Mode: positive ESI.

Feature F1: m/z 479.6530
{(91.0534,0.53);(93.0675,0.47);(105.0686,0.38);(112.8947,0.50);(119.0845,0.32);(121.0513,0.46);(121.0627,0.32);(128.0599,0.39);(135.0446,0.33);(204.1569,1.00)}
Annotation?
Low-mass fragments fit 121.0513 C5H5N4+. Retention time: 438 s.

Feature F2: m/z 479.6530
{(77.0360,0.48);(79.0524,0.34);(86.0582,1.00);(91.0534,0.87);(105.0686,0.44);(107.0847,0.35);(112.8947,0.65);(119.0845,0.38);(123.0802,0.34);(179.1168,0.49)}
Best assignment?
Low-mass fragments fit 123.0802 C8H11O+. Retention time: 426 s.

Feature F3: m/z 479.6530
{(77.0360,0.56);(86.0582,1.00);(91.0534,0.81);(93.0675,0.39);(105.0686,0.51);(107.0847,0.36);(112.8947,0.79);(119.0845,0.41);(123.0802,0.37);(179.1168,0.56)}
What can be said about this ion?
Low-mass fragments fit 123.0802 C8H11O+. Retention time: 426 s.

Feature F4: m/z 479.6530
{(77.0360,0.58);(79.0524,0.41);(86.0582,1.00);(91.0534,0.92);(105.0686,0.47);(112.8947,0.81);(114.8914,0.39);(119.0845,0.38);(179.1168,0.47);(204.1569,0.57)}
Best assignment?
Unknown. Retention time: 436 s.

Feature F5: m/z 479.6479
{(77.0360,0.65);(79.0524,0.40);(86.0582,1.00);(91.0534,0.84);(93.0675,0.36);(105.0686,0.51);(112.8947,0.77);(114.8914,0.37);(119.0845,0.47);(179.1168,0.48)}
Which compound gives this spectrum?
Unknown. Retention time: 440 s.

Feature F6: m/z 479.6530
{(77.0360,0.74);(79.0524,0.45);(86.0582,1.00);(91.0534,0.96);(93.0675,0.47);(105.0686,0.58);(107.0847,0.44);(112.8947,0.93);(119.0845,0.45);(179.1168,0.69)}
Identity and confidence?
No annotation. Retention time: 441 s.

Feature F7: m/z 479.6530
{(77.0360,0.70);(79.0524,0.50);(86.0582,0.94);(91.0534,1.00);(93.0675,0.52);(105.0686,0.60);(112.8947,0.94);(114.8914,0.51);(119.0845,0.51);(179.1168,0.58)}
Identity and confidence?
Unassigned. Retention time: 438 s.

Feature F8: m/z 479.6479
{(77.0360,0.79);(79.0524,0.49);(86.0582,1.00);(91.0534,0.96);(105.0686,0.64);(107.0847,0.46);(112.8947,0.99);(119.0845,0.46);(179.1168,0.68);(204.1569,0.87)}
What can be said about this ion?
Not annotated. Retention time: 435 s.

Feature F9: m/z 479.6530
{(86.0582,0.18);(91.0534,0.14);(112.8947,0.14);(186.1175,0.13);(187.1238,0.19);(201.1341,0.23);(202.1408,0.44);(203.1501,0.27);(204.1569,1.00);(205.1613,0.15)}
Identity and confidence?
Unassigned. Retention time: 428 s.

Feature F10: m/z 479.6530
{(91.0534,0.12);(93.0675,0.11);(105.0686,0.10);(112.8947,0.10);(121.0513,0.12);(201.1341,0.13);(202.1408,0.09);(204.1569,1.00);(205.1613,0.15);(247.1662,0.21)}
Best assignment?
Low-mass fragments fit 121.0513 C5H5N4+. Retention time: 427 s.

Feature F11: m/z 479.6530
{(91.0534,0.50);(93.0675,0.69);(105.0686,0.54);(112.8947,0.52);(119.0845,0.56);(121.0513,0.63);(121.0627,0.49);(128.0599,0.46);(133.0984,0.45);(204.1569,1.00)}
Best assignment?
Low-mass fragments fit 121.0513 C5H5N4+. Retention time: 438 s.

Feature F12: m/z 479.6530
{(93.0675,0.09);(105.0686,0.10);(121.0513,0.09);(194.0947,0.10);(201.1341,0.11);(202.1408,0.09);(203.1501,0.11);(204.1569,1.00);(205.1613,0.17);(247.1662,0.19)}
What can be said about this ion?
Low-mass fragments fit 121.0513 C5H5N4+. Retention time: 434 s.

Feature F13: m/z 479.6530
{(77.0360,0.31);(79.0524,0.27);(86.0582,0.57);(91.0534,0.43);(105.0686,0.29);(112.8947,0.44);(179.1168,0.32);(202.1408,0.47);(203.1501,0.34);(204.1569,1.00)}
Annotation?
No confident match or formula. Retention time: 434 s.

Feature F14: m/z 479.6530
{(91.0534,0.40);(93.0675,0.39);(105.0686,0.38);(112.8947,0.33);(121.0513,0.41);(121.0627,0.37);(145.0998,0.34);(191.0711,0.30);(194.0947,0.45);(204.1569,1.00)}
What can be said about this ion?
Low-mass fragments fit 121.0513 C5H5N4+. Retention time: 437 s.

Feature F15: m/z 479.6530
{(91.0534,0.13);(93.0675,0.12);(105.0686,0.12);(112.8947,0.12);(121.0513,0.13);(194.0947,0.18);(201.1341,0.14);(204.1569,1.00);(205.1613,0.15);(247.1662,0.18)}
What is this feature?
Low-mass fragments fit 121.0513 C5H5N4+. Retention time: 435 s.

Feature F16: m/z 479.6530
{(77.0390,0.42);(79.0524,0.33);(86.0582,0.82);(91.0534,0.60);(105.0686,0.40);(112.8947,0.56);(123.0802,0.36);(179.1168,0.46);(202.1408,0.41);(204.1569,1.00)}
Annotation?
Low-mass fragments fit 123.0802 C8H11O+, 77.0390 C6H5+. Retention time: 427 s.

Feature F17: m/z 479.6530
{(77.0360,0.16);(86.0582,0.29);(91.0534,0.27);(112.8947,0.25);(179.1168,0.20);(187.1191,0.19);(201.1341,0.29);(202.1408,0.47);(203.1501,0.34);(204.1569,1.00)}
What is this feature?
No confident match or formula. Retention time: 434 s.

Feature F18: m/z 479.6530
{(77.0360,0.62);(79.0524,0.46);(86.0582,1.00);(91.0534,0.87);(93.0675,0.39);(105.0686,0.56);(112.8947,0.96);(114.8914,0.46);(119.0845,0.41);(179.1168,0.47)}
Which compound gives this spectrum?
Unassigned. Retention time: 439 s.

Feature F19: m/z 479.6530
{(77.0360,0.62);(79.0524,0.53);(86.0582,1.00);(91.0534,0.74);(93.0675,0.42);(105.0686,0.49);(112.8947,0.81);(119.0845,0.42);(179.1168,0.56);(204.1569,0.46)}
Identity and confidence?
Unknown. Retention time: 436 s.

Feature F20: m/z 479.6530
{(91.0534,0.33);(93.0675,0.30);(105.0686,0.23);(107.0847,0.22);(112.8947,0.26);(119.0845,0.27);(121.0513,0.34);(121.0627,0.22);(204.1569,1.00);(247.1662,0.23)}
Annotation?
Low-mass fragments fit 121.0513 C5H5N4+. Retention time: 427 s.

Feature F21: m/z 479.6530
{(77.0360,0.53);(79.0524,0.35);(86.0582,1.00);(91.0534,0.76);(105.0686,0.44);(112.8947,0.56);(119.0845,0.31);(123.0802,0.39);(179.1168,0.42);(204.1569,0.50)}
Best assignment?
Low-mass fragments fit 123.0802 C8H11O+. Retention time: 427 s.

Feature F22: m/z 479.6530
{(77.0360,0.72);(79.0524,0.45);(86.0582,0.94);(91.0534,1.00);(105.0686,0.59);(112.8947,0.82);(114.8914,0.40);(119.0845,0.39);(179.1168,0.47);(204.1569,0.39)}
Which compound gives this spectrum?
Not annotated. Retention time: 437 s.

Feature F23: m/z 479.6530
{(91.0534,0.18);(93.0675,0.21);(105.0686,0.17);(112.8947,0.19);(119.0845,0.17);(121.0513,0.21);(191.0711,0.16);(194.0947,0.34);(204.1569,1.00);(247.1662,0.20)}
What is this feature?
Low-mass fragments fit 121.0513 C5H5N4+. Retention time: 435 s.

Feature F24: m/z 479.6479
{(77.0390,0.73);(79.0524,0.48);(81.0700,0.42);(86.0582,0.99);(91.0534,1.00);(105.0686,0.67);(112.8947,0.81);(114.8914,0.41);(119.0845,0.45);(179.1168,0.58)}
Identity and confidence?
Low-mass fragments fit 81.0700 C6H9+, 77.0390 C6H5+. Retention time: 442 s.

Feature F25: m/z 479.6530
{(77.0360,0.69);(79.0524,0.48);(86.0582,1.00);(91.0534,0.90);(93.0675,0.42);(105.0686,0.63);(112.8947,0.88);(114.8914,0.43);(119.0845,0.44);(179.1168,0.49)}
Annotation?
Unknown. Retention time: 439 s.

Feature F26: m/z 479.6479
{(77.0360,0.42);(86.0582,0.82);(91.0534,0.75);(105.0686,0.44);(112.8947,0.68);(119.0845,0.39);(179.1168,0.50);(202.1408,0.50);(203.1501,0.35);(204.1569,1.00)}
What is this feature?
No confident match or formula. Retention time: 435 s.

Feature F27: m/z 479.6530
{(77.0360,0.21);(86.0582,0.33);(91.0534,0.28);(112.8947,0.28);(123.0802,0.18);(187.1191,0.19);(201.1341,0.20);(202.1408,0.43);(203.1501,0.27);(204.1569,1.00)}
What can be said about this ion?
Low-mass fragments fit 123.0802 C8H11O+. Retention time: 428 s.

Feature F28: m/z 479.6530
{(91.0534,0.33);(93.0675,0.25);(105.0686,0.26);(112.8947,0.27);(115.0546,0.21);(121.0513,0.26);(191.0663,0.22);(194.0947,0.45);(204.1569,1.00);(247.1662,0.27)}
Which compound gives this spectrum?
Low-mass fragments fit 121.0513 C5H5N4+, 115.0546 C9H7+. Retention time: 436 s.

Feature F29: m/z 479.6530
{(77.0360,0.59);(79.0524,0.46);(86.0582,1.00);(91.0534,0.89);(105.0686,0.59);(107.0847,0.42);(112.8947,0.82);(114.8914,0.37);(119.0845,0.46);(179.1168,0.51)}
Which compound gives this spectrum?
Not annotated. Retention time: 441 s.

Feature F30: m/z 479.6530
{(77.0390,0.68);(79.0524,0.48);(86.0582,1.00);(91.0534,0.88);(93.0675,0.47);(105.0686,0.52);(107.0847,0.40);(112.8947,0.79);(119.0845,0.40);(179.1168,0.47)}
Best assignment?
Low-mass fragments fit 77.0390 C6H5+. Retention time: 440 s.

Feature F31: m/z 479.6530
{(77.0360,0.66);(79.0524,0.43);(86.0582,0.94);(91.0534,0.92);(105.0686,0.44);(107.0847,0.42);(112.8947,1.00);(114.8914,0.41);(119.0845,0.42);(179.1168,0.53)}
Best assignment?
Unknown. Retention time: 437 s.

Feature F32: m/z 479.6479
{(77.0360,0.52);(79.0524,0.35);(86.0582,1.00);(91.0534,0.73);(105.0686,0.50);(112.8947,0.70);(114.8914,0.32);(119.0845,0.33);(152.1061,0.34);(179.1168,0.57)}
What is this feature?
No annotation. Retention time: 425 s.

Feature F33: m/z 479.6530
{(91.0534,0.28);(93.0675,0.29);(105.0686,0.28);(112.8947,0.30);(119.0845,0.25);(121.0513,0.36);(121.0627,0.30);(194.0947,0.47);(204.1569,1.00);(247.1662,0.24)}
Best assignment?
Low-mass fragments fit 121.0513 C5H5N4+. Retention time: 437 s.

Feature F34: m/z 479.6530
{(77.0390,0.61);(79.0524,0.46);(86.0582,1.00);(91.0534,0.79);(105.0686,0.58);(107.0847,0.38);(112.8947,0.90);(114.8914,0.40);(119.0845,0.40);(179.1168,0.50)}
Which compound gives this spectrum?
Low-mass fragments fit 77.0390 C6H5+. Retention time: 438 s.

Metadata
Study organism: Water
Sample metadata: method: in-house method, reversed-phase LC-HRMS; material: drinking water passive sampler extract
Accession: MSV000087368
